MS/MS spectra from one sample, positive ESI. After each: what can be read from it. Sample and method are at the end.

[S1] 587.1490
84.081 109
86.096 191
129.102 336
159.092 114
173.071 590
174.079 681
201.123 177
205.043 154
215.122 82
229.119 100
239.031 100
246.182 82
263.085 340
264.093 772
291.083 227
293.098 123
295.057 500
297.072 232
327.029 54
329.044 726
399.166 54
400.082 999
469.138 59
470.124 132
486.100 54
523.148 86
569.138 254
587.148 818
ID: Ion formula probably C27H23F4N6O3S+.
Structure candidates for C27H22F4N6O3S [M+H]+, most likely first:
  Relacorilant, Cn1cc(S(=O)(=O)N2CCC3=Cc4c(cnn4-c4ccc(F)cc4)CC3(C(=O)c3cc(C(F)(F)F)ccn3)C2)cn1, p=0.24
  none of these, p=0.76
Peak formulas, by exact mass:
  84.081 = C5H10N+
  86.096 = C5H12N+
  129.102 = C6H13N2O+
  159.092 = C10H11N2+
  173.071 = C10H9N2O+
  174.079 = C5H9FN5O+
  201.123 = C9H17N2O3+
  205.043 = C10H9N2OS+
  569.138 = C27H21F4N6O2S+ loss of H2O
  587.148 = precursor

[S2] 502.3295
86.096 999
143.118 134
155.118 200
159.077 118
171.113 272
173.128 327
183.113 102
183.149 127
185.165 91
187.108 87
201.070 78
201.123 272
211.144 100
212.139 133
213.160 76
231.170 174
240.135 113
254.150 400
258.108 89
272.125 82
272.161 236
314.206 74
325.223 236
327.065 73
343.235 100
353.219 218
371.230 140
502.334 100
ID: By mass alone: 173.128 C8H17N2O2+, 171.113 C8H15N2O2+, 159.077 C6H11N2O3+, 155.118 C8H15N2O+, 143.118 C7H15N2O+, 86.096 C5H12N+.

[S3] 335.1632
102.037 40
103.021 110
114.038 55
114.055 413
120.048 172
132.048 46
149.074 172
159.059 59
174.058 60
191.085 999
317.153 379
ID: Ion formula probably C14H27N2O5S+. Another ion of the same compound would help confirm this.
Peak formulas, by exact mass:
  103.021 = C4H7OS+
  114.038 = C5H8NS+
  114.055 = C5H8NO2+
  120.048 = C4H10NOS+
  132.048 = C5H10NOS+
  149.074 = C5H13N2OS+ loss of C9H14O4
  159.059 = C6H11N2OS+ loss of C8H16O4
  174.058 = C7H12NO2S+ loss of C7H15NO3
  191.085 = C7H15N2O2S+ loss of C7H12O3
  317.153 = C14H25N2O4S+ loss of H2O

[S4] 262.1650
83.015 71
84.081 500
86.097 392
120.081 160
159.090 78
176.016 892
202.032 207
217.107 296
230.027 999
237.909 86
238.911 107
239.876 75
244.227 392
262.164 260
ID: Mass differences fit C2H7N to 217.107. By mass alone: 86.097 C5H12N+, 84.081 C5H10N+.

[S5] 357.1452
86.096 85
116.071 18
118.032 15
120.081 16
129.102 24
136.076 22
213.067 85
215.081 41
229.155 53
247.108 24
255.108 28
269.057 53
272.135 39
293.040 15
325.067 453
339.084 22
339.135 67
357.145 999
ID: Mass differences fit H2O to 339.135. By mass alone: 129.102 C6H13N2O+, 86.096 C5H12N+.

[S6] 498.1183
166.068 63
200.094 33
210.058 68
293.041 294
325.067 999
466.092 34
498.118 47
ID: Tentative formulas, best first: C20H24N3O10S+ (100% of fragment height). If right, neutral C20H23N3O10S, [M+H]+. Under C20H24N3O10S+: peaks explained: 325.067 C13H13N2O8+, 210.058 C10H12NO2S+, 166.068 C9H12NS+.

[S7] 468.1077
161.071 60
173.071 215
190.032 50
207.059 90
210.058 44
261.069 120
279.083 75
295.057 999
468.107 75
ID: Ion formula probably C20H26N3O4S3+.
Structure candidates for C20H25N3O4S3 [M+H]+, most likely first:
  COC(=O)C1(C)CSC(CC(O)C2CSC(C3CSC(c4ccccc4O)=N3)N2)=N1 (in silico), p=0.10
  none of these, p=0.90
Peak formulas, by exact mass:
  161.071 = C9H9N2O+
  173.071 = C10H9N2O+
  190.032 = C10H8NOS+
  207.059 = C10H11N2OS+
  210.058 = C10H12NO2S+
  261.069 = C13H13N2O2S+
  295.057 = C13H15N2O2S2+ loss of C7H11NO2S
  468.107 = precursor

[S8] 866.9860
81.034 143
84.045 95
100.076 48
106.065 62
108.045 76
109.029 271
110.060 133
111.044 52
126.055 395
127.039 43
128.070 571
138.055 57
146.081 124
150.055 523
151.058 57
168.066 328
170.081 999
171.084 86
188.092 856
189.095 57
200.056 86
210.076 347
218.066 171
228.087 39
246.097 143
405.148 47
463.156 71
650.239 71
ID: By mass alone: 170.081 C8H12NO3+, 168.066 C8H10NO3+, 146.081 C6H12NO3+, 138.055 C7H8NO2+, 128.070 C6H10NO2+, 126.055 C6H8NO2+, 111.044 C6H7O2+, 110.060 C6H8NO+, 109.029 C6H5O2+, 108.045 C6H6NO+, 106.065 C7H8N+, 84.045 C4H6NO+, 81.034 C5H5O+.

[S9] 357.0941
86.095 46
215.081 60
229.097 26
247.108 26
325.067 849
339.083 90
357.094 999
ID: Likely formula C15H20N2O4S2 ([M+H]+, ion C15H21N2O4S2+).
Structure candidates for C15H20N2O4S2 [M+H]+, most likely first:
  bisdethiobis(methylthio)gliotoxin, CSC1(CO)C(=O)N2C3C(=CC=CC3O)CC2(SC)C(=O)N1C, p=0.07
  COCCN1C(=S)N(c2ccccc2OC)C2CS(=O)(=O)CC21, p=0.04
  none of these, p=0.89
Peak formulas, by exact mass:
  215.081 = C12H11N2O2+ loss of C3H10O2S2
  325.067 = C14H17N2O3S2+ loss of CH4O
  339.083 = C15H19N2O3S2+ loss of H2O
  357.094 = precursor

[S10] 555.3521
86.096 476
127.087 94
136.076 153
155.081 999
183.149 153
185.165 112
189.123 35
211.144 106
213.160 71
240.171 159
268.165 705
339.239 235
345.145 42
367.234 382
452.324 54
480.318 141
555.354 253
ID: Mass differences fit C2H5NO2 to 480.318. By mass alone: 155.081 C7H11N2O2+, 136.076 C8H10NO+, 127.087 C6H11N2O+, 86.096 C5H12N+.

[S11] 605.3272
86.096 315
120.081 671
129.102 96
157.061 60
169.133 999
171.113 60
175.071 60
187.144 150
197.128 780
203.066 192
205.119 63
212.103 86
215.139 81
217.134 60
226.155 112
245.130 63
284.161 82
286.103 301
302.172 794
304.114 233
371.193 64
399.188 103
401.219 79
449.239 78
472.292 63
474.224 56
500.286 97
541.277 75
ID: Ion formula probably C29H45N6O8+. Another ion of the same compound would help confirm this.
Peak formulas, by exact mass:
  86.096 = C5H12N+
  120.081 = C8H10N+
  129.102 = C6H13N2O+
  157.061 = C6H9N2O3+
  169.133 = C9H17N2O+
  171.113 = C8H15N2O2+
  175.071 = C6H11N2O4+
  187.144 = C9H19N2O2+
  197.128 = C10H17N2O2+
  203.066 = C7H11N2O5+
  212.103 = C9H14N3O3+
  215.139 = C10H19N2O3+
  217.134 = C13H17N2O+
  226.155 = C11H20N3O2+
  284.161 = C13H22N3O4+
  286.103 = C11H16N3O6+
  302.172 = C13H24N3O5+
  304.114 = C11H18N3O7+
  371.193 = C16H27N4O6+
  399.188 = C17H27N4O7+
  401.219 = C21H29N4O4+
  449.239 = C22H33N4O6+ loss of C7H12N2O2
  472.292 = C25H38N5O4+ loss of C4H7NO4
  500.286 = C26H38N5O5+ loss of C3H7NO3
  541.277 = C27H37N6O6+ loss of C2H8O2

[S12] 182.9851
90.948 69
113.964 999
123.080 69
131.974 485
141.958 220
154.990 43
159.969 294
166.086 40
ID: Likely inorganic or metal-containing ion.

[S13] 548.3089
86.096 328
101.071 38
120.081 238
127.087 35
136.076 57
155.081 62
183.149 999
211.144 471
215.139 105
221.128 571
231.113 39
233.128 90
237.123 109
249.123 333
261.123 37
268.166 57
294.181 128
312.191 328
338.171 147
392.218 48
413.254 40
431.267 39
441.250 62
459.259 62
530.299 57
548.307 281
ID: By mass alone: 155.081 C7H11N2O2+, 136.076 C8H10NO+, 120.081 C8H10N+, 86.096 C5H12N+. Tentative formulas, best first: C27H42N5O7+ (100% of fragment height).

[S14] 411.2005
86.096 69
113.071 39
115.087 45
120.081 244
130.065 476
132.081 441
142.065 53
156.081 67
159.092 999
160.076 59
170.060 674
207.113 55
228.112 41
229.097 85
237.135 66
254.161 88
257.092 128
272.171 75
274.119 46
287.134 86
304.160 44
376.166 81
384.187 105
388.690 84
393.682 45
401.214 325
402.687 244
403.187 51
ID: By mass alone: 159.092 C10H11N2+, 156.081 C11H10N+, 142.065 C10H8N+, 132.081 C9H10N+, 130.065 C9H8N+, 120.081 C8H10N+, 86.096 C5H12N+.

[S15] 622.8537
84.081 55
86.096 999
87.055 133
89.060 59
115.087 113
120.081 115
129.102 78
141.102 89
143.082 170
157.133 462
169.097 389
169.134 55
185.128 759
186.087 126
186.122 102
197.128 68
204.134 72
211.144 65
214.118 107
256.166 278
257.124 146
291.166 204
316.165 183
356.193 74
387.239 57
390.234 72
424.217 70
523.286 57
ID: By mass alone: 169.134 C9H17N2O+, 169.097 C8H13N2O2+, 157.133 C8H17N2O+, 143.082 C6H11N2O2+, 141.102 C7H13N2O+, 129.102 C6H13N2O+, 120.081 C8H10N+, 115.087 C5H11N2O+, 89.060 C4H9O2+, 87.055 C3H7N2O+, 86.096 C5H12N+, 84.081 C5H10N+.

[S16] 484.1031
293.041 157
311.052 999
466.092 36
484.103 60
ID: Tentative formulas, best first: C22H23NNaO8S+ (91% of fragment height).

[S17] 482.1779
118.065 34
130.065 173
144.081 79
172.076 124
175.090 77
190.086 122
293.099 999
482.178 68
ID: By mass alone: 144.081 C10H10N+, 130.065 C9H8N+. Tentative formulas, best first: C22H32N3O5S2+ (100% of fragment height).

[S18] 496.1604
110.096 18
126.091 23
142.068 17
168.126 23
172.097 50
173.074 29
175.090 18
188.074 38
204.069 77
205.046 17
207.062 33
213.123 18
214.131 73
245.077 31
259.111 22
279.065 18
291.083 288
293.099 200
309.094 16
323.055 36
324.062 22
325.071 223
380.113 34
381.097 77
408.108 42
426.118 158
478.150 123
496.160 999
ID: Mass differences fit H2O to 478.150. By mass alone: 172.097 C8H14NO3+, 126.091 C7H12NO+, 110.096 C7H12N+.

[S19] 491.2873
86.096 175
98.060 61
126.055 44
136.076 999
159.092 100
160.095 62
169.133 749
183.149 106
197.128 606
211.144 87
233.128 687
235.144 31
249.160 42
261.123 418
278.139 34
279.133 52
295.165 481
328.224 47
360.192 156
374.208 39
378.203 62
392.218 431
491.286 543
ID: Likely formula C25H38N4O6 ([M+H]+, ion C25H39N4O6+).
Peak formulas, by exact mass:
  86.096 = C5H12N+
  98.060 = C5H8NO+
  126.055 = C6H8NO2+
  136.076 = C8H10NO+
  159.092 = C10H11N2+
  169.133 = C9H17N2O+
  183.149 = C10H19N2O+
  197.128 = C10H17N2O2+
  211.144 = C11H19N2O2+
  233.128 = C13H17N2O2+
  249.160 = C14H21N2O2+
  261.123 = C14H17N2O3+
  279.133 = C14H19N2O4+
  295.165 = C15H23N2O4+ loss of C10H16N2O2
  328.224 = C16H30N3O4+ loss of C9H9NO2
  360.192 = C19H26N3O4+ loss of C6H13NO2
  378.203 = C19H28N3O5+ loss of C6H11NO
  392.218 = C20H30N3O5+ loss of C5H9NO
  491.286 = precursor
